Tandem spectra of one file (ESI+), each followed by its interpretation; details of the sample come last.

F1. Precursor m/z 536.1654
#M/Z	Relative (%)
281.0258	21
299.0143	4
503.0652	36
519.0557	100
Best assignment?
Reads as siloxane background ion. This scan alone may not settle the call. Observed at 18.6 min.

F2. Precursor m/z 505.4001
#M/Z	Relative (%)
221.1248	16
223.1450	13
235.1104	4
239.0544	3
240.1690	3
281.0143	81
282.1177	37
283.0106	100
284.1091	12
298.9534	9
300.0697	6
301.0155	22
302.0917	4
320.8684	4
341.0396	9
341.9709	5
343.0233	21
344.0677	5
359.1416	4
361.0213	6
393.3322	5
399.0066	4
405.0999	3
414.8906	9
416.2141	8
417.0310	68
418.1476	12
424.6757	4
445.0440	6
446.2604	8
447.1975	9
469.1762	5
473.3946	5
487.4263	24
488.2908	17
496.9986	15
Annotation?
Ion formula probably C30H53N2O4+. This scan alone may not settle the call. Much of the strong signal is not assigned to this ion. Observed at 18.7 min.

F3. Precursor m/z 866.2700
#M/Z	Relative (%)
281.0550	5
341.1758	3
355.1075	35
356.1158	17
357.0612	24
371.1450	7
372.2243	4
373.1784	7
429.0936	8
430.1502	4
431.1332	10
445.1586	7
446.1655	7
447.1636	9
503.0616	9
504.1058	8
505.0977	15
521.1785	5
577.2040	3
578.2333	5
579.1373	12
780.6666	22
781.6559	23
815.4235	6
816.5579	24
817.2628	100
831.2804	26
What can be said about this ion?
Reads as siloxane background ion. This scan alone may not settle the call. Observed at 18.8 min.

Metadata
Organism or sample type: Homo sapiens
Acquired on: LTQ Velos ETD
Study design: Cerebrospinal fluid from patients with undiagnosed diseases, their relatives and a reference population of people with no known metabolic disease was analysed by lipidomics and metabolomics. Each patient is compared against the reference population to find outlying metabolites and lipids.
Material: cerebrospinal fluid
Clinical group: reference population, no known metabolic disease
Method: LC-MS/MS lipidomics, positive mode
Dataset: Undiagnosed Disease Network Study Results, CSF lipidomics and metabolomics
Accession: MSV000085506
